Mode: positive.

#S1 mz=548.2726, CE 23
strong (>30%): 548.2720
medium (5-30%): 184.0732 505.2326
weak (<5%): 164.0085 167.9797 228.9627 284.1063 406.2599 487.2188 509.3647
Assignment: Ion formula C27H44NNaO7P+; adduct and structure open. Likely class: Glycerophospholipids. This scan alone may not settle the call. Confidence 0.94. tR 4.5 min.

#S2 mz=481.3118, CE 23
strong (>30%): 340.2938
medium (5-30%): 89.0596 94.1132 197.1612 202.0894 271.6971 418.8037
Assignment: Losses from the precursor: C2H8NO4P to 340.2938. Ion formula C23H47NO7P+; adduct and structure open. The selected precursor is its M+1 isotope peak. tR 4.5 min.

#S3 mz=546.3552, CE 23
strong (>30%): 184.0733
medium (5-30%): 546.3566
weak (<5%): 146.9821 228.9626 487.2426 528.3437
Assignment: C28H53NO7P+; most likely C28H52NO7P as [M+H]+. No structure assigned. Likely class: Glycerophospholipids. Confidence 0.81. tR 4.6 min.

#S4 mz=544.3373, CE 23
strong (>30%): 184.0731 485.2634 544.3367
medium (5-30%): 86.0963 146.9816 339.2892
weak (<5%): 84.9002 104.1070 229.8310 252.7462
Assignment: Losses from the precursor: C3H9N to 485.2634. C26H52NNaO7P+; most likely C26H52NO7P as [M+Na]+. No structure assigned. Likely class: Glycerophospholipids. Confidence 0.92. tR 4.6 min.

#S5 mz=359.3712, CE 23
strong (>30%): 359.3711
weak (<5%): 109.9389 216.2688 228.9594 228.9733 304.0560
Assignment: Ion formula probably C22H48NO2+. The selected precursor is its M+1 isotope peak. tR 4.6 min.

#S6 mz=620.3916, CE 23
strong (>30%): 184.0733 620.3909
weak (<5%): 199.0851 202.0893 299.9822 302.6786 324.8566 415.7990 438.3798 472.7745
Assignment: Ion formula probably C31H59NO9P+. Likely class: Glycerophospholipids. Confidence 0.79. tR 4.6 min.

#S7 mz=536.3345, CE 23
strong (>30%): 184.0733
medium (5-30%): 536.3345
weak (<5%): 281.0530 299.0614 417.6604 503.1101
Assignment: A weak lead: PC 18:1, C26H50NO8P, [M+H]+. Confidence 0.54. tR 4.6 min.

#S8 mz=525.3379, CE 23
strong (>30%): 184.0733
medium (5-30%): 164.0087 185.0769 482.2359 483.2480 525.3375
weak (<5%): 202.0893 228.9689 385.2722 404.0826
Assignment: Ion formula probably C25H51NO8P+. The selected precursor is its M+1 isotope peak. Confidence 0.80. tR 4.6 min.

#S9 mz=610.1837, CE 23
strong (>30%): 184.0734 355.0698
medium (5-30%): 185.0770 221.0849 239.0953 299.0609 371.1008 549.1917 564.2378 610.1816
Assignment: Reads as siloxane background ion. This scan alone may not settle the call. Confidence 0.93. tR 4.6 min.

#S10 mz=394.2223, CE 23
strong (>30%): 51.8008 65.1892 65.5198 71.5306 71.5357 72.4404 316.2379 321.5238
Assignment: Ion formula probably C21H32NO6+. This scan alone may not settle the call. Some main peaks are unassigned, so the spectrum may be mixed. tR 4.6 min.

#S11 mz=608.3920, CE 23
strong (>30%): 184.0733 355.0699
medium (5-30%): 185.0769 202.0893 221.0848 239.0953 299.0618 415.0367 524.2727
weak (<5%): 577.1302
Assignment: Reads as siloxane background ion. Confidence 0.95. tR 4.6 min.

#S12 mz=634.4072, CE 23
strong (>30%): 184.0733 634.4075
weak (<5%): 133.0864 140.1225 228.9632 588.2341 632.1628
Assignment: A weak lead: PS 26:0, C32H62NO10P, [M+H-H2O]+. Confidence 0.58. tR 4.6 min.

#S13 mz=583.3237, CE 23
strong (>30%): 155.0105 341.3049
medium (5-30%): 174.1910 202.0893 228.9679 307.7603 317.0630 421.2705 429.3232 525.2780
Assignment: Losses from the precursor: C6H10O5 to 421.2705. A weak lead: LPI 18:0, C27H53O12P, [M+H-H2O]+. Confidence 0.60. tR 4.6 min.

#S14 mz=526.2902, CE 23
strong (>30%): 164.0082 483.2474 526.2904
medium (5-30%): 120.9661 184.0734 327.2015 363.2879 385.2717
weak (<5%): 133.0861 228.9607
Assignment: Losses from the precursor: C2H8NO4P to 385.2717. Main product ions: 483.2474 C23H41NaO7P+, 363.2879 C21H40NaO3+, 164.0082 C2H8NNaO4P+. Ion formula probably C25H46NNaO7P+. Likely class: Glycerophospholipids. Confidence 0.57. tR 4.6 min.

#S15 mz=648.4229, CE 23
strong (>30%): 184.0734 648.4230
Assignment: A weak lead: PS O-27:2, C33H62NO9P, [M+H]+. Confidence 0.54. tR 4.6 min.

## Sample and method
Organism or sample type: Homo sapiens
Mass spectrometer: Thermo Orbitrap Exploris 240
Sample: treatment: mock infection; material: cultured fibroblast cells; time: 48 hours post infection; strain: HFF-hTERT fibroblasts; chromatography: Reversed phase; Phenomenex Kinetex C18 (100 x 2.1mm,2.6um); sample source: Primary human fibroblast cells (HFF)
Data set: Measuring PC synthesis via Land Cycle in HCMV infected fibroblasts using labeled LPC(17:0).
